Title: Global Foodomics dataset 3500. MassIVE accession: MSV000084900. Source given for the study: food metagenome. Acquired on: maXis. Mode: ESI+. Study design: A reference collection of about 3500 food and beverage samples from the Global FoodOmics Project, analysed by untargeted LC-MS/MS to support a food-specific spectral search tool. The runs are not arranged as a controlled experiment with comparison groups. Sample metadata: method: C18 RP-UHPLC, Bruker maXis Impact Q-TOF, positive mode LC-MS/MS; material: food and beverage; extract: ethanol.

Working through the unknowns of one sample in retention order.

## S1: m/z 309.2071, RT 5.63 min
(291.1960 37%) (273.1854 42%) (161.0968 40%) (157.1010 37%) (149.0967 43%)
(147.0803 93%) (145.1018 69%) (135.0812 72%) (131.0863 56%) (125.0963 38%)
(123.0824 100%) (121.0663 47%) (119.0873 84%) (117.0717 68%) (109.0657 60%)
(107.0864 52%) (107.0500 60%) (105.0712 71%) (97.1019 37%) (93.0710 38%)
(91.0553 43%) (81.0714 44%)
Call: The ion is C18H29O4+.
Peaks:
  291.1960 = C18H27O3+ (H2O lost)
  273.1854 = C18H25O2+ (2 H2O lost)
  161.0968 = C11H13O+ (C7H16O3 lost)
  149.0967 = C10H13O+ (C8H16O3 lost)
  145.1018 = C11H13+ (C7H16O4 lost)
  135.0812 = C9H11O+ (C9H18O3 lost)
  131.0863 = C10H11+ (C8H18O4 lost)
  125.0963 = C8H13O+ (C10H16O3 lost)
  121.0663 = C8H9O+ (C10H20O3 lost)
  119.0873 = C9H11+ (C9H18O4 lost)
  109.0657 = C7H9O+
  107.0864 = C8H11+
  107.0500 = C7H7O+
  105.0712 = C8H9+
  97.1019 = C7H13+
  93.0710 = C7H9+
  91.0553 = C7H7+

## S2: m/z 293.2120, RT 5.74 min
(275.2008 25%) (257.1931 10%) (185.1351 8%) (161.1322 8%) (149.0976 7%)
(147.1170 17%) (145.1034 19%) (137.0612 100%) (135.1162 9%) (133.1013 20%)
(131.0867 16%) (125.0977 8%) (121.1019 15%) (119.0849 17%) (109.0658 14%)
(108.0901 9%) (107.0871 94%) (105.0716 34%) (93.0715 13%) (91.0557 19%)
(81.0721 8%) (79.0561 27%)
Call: The ion is C18H29O3+. This scan alone may not settle the call.
Peaks:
  149.0976 = C10H13O+ (C8H16O2 lost)
  147.1170 = C11H15+ (C7H14O3 lost)
  137.0612 = C8H9O2+ (C10H20O lost)
  133.1013 = C10H13+ (C8H16O3 lost)
  131.0867 = C10H11+ (C8H18O3 lost)
  125.0977 = C8H13O+ (C10H16O2 lost)
  121.1019 = C9H13+ (C9H16O3 lost)
  109.0658 = C7H9O+ (C11H20O2 lost)
  107.0871 = C8H11+ (C10H18O3 lost)
  105.0716 = C8H9+ (C10H20O3 lost)
  93.0715 = C7H9+
  91.0557 = C7H7+

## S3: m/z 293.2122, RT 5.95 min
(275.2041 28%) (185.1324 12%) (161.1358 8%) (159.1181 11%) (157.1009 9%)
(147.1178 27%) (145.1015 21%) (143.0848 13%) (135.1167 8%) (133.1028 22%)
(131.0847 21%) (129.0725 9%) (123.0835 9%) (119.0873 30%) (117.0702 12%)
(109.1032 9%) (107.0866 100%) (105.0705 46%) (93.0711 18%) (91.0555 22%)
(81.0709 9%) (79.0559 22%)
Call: C18H29O3+; most likely C18H28O3 as [M+H]+. No structure assigned.
Peaks:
  159.1181 = C12H15+ (C6H14O3 lost)
  147.1178 = C11H15+ (C7H14O3 lost)
  145.1015 = C11H13+ (C7H16O3 lost)
  133.1028 = C10H13+ (C8H16O3 lost)
  119.0873 = C9H11+ (C9H18O3 lost)
  117.0702 = C9H9+ (C9H20O3 lost)
  107.0866 = C8H11+ (C10H18O3 lost)
  105.0705 = C8H9+ (C10H20O3 lost)
  93.0711 = C7H9+
  91.0555 = C7H7+
  81.0709 = C6H9+

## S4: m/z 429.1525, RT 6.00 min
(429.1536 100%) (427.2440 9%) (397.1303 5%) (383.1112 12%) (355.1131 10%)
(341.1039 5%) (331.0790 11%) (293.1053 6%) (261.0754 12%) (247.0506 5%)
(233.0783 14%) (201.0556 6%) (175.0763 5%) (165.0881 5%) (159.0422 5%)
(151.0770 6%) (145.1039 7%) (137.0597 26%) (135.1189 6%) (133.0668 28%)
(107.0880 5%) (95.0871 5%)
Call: The ion is C21H26NaO8+. This scan alone may not settle the call.

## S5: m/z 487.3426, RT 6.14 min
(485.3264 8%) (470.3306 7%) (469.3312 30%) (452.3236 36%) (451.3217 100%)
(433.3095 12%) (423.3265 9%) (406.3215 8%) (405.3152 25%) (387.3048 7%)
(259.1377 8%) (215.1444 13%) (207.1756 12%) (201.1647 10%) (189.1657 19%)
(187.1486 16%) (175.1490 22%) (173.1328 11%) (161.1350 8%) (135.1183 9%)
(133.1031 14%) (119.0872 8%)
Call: C30H47O5+; most likely C30H46O5 as [M+H]+. No structure assigned.
Peaks:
  451.3217 = C30H43O3+ (2 H2O lost)
  423.3265 = C29H43O2+ (CH2O2 + H2O lost)
  215.1444 = C15H19O+
  207.1756 = C14H23O+
  201.1647 = C15H21+
  189.1657 = C14H21+
  187.1486 = C14H19+
  175.1490 = C13H19+
  173.1328 = C13H17+
  135.1183 = C10H15+
  119.0872 = C9H11+

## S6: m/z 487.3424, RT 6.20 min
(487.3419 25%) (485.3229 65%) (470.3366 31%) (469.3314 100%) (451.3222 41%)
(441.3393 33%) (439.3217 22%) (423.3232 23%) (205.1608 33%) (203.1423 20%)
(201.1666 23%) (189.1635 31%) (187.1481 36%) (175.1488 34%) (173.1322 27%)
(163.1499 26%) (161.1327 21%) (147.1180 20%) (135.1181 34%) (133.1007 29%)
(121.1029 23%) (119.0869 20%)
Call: The ion is C30H47O5+.

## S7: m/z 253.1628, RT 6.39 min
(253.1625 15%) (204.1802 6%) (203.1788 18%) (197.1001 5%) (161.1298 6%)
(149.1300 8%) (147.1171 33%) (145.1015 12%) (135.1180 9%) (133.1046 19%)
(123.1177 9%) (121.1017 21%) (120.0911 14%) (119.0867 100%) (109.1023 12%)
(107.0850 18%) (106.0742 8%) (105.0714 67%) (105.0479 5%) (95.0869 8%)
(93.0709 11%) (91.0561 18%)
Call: Tentative composition C15H25OS+.
Peaks:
  253.1625 = C15H25OS+ (precursor)
  197.1001 = C11H17OS+ (C4H8 lost)
  147.1171 = C11H15+ (C4H10OS lost)
  145.1015 = C11H13+ (C4H12OS lost)
  135.1180 = C10H15+ (C5H10OS lost)
  133.1046 = C7H17S+ (C8H8O lost)
  123.1177 = C9H15+ (C6H10OS lost)
  121.1017 = C9H13+ (C6H12OS lost)
  119.0867 = C9H11+ (C6H14OS lost)
  109.1023 = C8H13+ (C7H12OS lost)
  105.0714 = C8H9+ (C7H16OS lost)
  95.0869 = C7H11+ (C8H14OS lost)
  93.0709 = C7H9+ (C8H16OS lost)

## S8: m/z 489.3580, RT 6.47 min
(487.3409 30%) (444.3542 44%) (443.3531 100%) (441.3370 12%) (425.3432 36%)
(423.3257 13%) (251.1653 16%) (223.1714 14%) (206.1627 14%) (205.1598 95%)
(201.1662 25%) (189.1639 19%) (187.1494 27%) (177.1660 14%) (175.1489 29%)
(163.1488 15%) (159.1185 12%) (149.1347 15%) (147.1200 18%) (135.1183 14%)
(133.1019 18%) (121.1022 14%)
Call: C30H49O5+; most likely C30H48O5 as [M+H]+. No structure assigned.
Peaks:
  443.3531 = C29H47O3+ (CH2O2 lost)
  441.3370 = C29H45O3+ (CH4O2 lost)
  425.3432 = C29H45O2+ (CH2O2 + H2O lost)
  251.1653 = C15H23O3+
  223.1714 = C14H23O2+
  205.1598 = C14H21O+
  187.1494 = C14H19+
  175.1489 = C13H19+
  163.1488 = C12H19+
  159.1185 = C12H15+
  135.1183 = C10H15+
  133.1019 = C10H13+
  121.1022 = C9H13+
Candidates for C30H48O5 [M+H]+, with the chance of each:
  0.05 Madasiatic acid, CC1CCC2(C(=O)O)CCC3(C)C(=CCC4C5(C)CC(O)C(O)C(C)(C)C5C(O)CC43C)C2C1C
  0.05 euscaphic acid, CC1CCC2(C(=O)O)CCC3(C)C(=CCC4C5(C)CC(O)C(O)C(C)(C)C5CCC43C)C2C1(C)O
  0.04 bayogenin, CC1(C)CCC2(C(=O)O)CCC3(C)C(=CCC4C5(C)CC(O)C(O)C(C)(CO)C5CCC43C)C2C1
  0.04 Asiatic Acid, CC1CCC2(C(=O)O)CCC3(C)C(=CCC4C5(C)CC(O)C(O)C(C)(CO)C5CCC43C)C2C1C
  0.82 none of these

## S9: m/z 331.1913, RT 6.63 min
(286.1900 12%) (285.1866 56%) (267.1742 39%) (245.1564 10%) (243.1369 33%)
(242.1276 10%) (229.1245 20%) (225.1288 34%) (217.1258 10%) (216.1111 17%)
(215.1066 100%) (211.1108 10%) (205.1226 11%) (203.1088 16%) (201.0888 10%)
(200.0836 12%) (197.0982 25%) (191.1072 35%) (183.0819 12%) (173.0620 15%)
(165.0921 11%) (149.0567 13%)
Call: The ion is C20H27O4+. This scan alone may not settle the call.

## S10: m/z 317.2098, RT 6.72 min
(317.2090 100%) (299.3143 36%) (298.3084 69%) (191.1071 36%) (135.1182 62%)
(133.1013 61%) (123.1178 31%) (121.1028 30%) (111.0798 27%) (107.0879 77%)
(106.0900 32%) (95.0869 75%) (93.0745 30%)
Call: The ion is C18H30NaO3+. This ion alone may not settle the call.
Peaks:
  317.2090 = C18H30NaO3+ (precursor)
  191.1071 = C12H15O2+ (C6H15NaO lost)
  135.1182 = C10H15+ (C8H15NaO3 lost)
  133.1013 = C10H13+ (C8H17NaO3 lost)
  123.1178 = C9H15+ (C9H15NaO3 lost)
  121.1028 = C9H13+ (C9H17NaO3 lost)
  95.0869 = C7H11+

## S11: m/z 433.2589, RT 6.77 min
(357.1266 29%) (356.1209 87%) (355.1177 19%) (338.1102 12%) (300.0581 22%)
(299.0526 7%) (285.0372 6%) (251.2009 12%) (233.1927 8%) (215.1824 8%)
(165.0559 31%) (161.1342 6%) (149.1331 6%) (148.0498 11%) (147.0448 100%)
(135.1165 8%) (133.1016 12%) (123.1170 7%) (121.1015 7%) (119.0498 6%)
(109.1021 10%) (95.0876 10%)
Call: By mass alone: 161.1342 C12H17+, 149.1331 C11H17+, 133.1016 C10H13+, 123.1170 C9H15+, 121.1015 C9H13+, 109.1021 C8H13+. No formula scored well. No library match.

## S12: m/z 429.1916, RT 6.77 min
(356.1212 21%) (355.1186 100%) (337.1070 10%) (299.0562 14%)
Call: [M+H]+ of C24H28O7; a weak lead is garcinone D, COc1c(O)cc2oc3cc(O)c(CC=C(C)C)c(O)c3c(=O)c2c1CCC(C)(C)O or something close to it. Likely class: Benzopyrans.
Peaks:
  355.1186 = C20H19O6+ (C4H10O lost)
  299.0562 = C16H11O6+ (C8H18O lost)
Candidates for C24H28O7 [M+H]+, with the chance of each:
  0.05 garcinone D, COc1c(O)cc2oc3cc(O)c(CC=C(C)C)c(O)c3c(=O)c2c1CCC(C)(C)O
  0.03 3-Isomangostin, COc1c(O)cc2oc3cc4c(c(O)c3c(=O)c2c1CCC(C)(C)O)CCC(C)(C)O4
  0.03 Cratoxylone, COc1c(O)cc2oc3cc(O)c(CCC(C)(C)O)c(O)c3c(=O)c2c1CC=C(C)C
  0.89 none of these

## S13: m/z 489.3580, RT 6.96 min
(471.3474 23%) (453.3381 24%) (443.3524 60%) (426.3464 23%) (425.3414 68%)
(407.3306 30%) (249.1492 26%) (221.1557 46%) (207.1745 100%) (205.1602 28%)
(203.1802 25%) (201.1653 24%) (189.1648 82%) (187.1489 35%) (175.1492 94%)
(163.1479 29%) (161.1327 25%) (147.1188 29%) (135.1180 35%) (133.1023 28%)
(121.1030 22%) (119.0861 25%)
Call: C30H49O5+; most likely C30H48O5 as [M+H]+. No structure assigned. Likely class: Prenol lipids.
Peaks:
  453.3381 = C30H45O3+ (2 H2O lost)
  249.1492 = C15H21O3+
  221.1557 = C14H21O2+
  205.1602 = C14H21O+
  203.1802 = C15H23+
  201.1653 = C15H21+
  189.1648 = C14H21+
  187.1489 = C14H19+
  175.1492 = C13H19+
  161.1327 = C12H17+
  135.1180 = C10H15+
  133.1023 = C10H13+
  119.0861 = C9H11+
Candidates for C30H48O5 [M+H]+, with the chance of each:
  0.11 euscaphic acid, CC1CCC2(C(=O)O)CCC3(C)C(=CCC4C5(C)CC(O)C(O)C(C)(C)C5CCC43C)C2C1(C)O
  0.04 bayogenin, CC1(C)CCC2(C(=O)O)CCC3(C)C(=CCC4C5(C)CC(O)C(O)C(C)(CO)C5CCC43C)C2C1
  0.85 none of these

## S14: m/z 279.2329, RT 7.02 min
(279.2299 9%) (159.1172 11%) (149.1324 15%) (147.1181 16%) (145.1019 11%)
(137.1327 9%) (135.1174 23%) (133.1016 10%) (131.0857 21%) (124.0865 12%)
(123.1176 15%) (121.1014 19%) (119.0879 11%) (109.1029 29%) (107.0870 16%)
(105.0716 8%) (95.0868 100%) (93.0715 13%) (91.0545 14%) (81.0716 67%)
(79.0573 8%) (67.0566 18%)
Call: Probably FA 18:3, C18H30O2, as [M+H]+.
Peaks:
  147.1181 = C11H15+ (C7H16O2 lost)
  145.1019 = C11H13+ (C7H18O2 lost)
  137.1327 = C10H17+ (C8H14O2 lost)
  135.1174 = C10H15+ (C8H16O2 lost)
  133.1016 = C10H13+ (C8H18O2 lost)
  131.0857 = C10H11+ (C8H20O2 lost)
  123.1176 = C9H15+ (C9H16O2 lost)
  121.1014 = C9H13+ (C9H18O2 lost)
  107.0870 = C8H11+ (C10H20O2 lost)
  95.0868 = C7H11+ (C11H20O2 lost)
  91.0545 = C7H7+ (C11H24O2 lost)

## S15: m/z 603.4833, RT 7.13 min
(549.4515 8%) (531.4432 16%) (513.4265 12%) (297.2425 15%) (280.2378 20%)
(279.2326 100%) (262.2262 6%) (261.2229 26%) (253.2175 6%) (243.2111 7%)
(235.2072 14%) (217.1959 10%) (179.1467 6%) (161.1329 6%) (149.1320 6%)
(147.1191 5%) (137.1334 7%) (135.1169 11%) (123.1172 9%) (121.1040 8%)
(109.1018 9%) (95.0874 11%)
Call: C34H67O8+; most likely C34H66O8 as [M+H]+. No structure assigned.
Peaks:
  531.4432 = C34H59O4+ (H8O4 lost)
  279.2326 = C18H31O2+
  261.2229 = C18H29O+
  253.2175 = C16H29O2+
  243.2111 = C18H27+
  235.2072 = C16H27O+
  217.1959 = C16H25+
  161.1329 = C12H17+
  137.1334 = C10H17+
  135.1169 = C10H15+
  123.1172 = C9H15+
  109.1018 = C8H13+

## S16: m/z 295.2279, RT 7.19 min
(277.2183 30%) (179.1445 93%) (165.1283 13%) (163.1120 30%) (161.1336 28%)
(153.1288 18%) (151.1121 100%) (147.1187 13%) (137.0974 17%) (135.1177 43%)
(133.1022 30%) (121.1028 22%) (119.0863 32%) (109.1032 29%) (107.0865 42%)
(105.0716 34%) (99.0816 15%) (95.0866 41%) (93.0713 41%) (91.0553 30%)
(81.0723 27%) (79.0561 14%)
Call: C18H31O3+; most likely C18H30O3 as [M+H]+. No structure assigned.
Peaks:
  277.2183 = C18H29O2+ (H2O lost)
  179.1445 = C12H19O+ (C6H12O2 lost)
  165.1283 = C11H17O+ (C7H14O2 lost)
  163.1120 = C11H15O+ (C7H16O2 lost)
  161.1336 = C12H17+ (C6H14O3 lost)
  153.1288 = C10H17O+ (C8H14O2 lost)
  151.1121 = C10H15O+ (C8H16O2 lost)
  147.1187 = C11H15+ (C7H16O3 lost)
  137.0974 = C9H13O+ (C9H18O2 lost)
  135.1177 = C10H15+ (C8H16O3 lost)
  133.1022 = C10H13+ (C8H18O3 lost)
  121.1028 = C9H13+ (C9H18O3 lost)
  119.0863 = C9H11+ (C9H20O3 lost)
  107.0865 = C8H11+ (C10H20O3 lost)
  99.0816 = C6H11O+ (C12H20O2 lost)
  95.0866 = C7H11+
  93.0713 = C7H9+
  91.0553 = C7H7+

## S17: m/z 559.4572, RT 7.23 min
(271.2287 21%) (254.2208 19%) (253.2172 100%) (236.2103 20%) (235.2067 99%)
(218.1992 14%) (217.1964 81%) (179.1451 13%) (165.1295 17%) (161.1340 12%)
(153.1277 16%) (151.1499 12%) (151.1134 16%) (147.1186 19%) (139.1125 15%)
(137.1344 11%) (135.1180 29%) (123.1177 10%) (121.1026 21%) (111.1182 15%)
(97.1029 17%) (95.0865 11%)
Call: Tentative composition C32H63O7+.
Peaks:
  271.2287 = C16H31O3+
  253.2172 = C16H29O2+
  235.2067 = C16H27O+
  217.1964 = C16H25+
  179.1451 = C12H19O+
  161.1340 = C12H17+
  153.1277 = C10H17O+
  151.1499 = C11H19+
  151.1134 = C10H15O+
  147.1186 = C11H15+
  139.1125 = C9H15O+
  135.1180 = C10H15+
  123.1177 = C9H15+
  121.1026 = C9H13+
  111.1182 = C8H15+
  95.0865 = C7H11+
Candidates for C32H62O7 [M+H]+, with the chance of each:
  0.07 O=C(O)CCCCCCCCC(O)CCCCCCOC(=O)CCCCCCCCC(O)CCCCCCO
  0.06 O=C(O)CCCCCCCCC(CCCCCCO)OC(=O)CCCCCCCCC(O)CCCCCCO
  0.87 none of these

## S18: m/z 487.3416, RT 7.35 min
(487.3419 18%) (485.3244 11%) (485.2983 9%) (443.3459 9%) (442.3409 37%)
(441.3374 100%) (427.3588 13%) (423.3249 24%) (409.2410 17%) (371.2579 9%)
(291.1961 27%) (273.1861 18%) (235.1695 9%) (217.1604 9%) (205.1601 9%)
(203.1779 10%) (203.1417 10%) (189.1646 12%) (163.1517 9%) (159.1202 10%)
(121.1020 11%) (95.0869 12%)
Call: Tentative composition C30H47O5+.
Peaks:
  487.3419 = C30H47O5+ (precursor)
  441.3374 = C29H45O3+ (CH2O2 lost)
  291.1961 = C18H27O3+ (C12H20O2 lost)
  273.1861 = C18H25O2+
  235.1695 = C15H23O2+
  217.1604 = C15H21O+
  205.1601 = C14H21O+
  189.1646 = C14H21+
  121.1020 = C9H13+
  95.0869 = C7H11+

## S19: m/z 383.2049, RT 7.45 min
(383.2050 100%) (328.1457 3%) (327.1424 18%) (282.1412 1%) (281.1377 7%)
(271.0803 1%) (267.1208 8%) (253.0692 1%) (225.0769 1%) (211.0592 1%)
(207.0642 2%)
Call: Likely Tributyl citrate, CCCCOC(=O)CC(O)(CC(=O)OCCCC)C(=O)OCCCC (C18H32O7, [M+Na]+). Likely class: Carboxylic acids and derivatives.
Peaks:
  383.2050 = C18H32NaO7+ (precursor)
  327.1424 = C14H24NaO7+ (C4H8 lost)
  281.1377 = C13H22NaO5+ (C5H10O2 lost)
  271.0803 = C10H16NaO7+ (C8H16 lost)
  267.1208 = C12H20NaO5+ (C6H12O2 lost)
  253.0692 = C10H14NaO6+ (C8H18O lost)
  211.0592 = C8H12NaO5+ (C10H20O2 lost)
  207.0642 = C9H12NaO4+ (C9H20O3 lost)
Candidates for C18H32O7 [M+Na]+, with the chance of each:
  0.87 Tributyl citrate, CCCCOC(=O)CC(O)(CC(=O)OCCCC)C(=O)OCCCC
  0.06 tris(2-methylpropyl) 2-hydroxypropane-1,2,3-tricarboxylate, CC(C)COC(=O)CC(O)(CC(=O)OCC(C)C)C(=O)OCC(C)C
  0.07 none of these

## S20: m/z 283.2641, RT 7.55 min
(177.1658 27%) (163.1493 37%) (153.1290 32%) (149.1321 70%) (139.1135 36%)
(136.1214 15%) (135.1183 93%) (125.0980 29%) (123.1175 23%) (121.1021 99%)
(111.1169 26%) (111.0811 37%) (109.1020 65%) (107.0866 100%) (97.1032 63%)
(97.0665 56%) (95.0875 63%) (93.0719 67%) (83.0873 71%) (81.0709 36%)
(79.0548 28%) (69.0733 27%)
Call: C18H35O2+; most likely C18H34O2 as [M+H]+. No structure assigned. Likely class: Fatty Acyls.
Peaks:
  153.1290 = C10H17O+ (C8H18O lost)
  139.1135 = C9H15O+ (C9H20O lost)
  135.1183 = C10H15+ (C8H20O2 lost)
  123.1175 = C9H15+ (C9H20O2 lost)
  121.1021 = C9H13+ (C9H22O2 lost)
  111.1169 = C8H15+ (C10H20O2 lost)
  111.0811 = C7H11O+ (C11H24O lost)
  109.1020 = C8H13+ (C10H22O2 lost)
  107.0866 = C8H11+ (C10H24O2 lost)
  81.0709 = C6H9+
  79.0548 = C6H7+

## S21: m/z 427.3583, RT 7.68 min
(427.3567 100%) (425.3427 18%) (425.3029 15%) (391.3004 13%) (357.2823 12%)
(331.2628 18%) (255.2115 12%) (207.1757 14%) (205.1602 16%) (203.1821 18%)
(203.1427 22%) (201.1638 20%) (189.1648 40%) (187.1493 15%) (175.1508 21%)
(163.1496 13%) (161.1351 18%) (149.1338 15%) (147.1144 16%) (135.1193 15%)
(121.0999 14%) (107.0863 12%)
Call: By mass alone: 163.1496 C12H19+, 149.1338 C11H17+, 107.0863 C8H11+. No formula scored well. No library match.

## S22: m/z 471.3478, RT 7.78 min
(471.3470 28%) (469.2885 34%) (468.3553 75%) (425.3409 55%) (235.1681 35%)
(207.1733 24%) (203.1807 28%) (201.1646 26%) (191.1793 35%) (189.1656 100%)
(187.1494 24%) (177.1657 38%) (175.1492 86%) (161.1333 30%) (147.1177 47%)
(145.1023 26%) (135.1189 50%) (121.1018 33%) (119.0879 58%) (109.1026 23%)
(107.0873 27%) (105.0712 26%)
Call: Likely enoxolone, CC1(C(=O)O)CCC2(C)CCC3(C)C(=CC(=O)C4C5(C)CCC(O)C(C)(C)C5CCC43C)C2C1 (C30H46O4, [M+H]+). Likely class: Prenol lipids.
Peaks:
  471.3470 = C30H47O4+ (precursor)
  203.1807 = C15H23+
  201.1646 = C15H21+
  189.1656 = C14H21+
  187.1494 = C14H19+
  177.1657 = C13H21+
  175.1492 = C13H19+
  161.1333 = C12H17+
  147.1177 = C11H15+
  145.1023 = C11H13+
  121.1018 = C9H13+
  109.1026 = C8H13+
  105.0712 = C8H9+
Candidates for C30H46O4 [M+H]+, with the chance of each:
  0.82 enoxolone, CC1(C(=O)O)CCC2(C)CCC3(C)C(=CC(=O)C4C5(C)CCC(O)C(C)(C)C5CCC43C)C2C1
  0.18 none of these
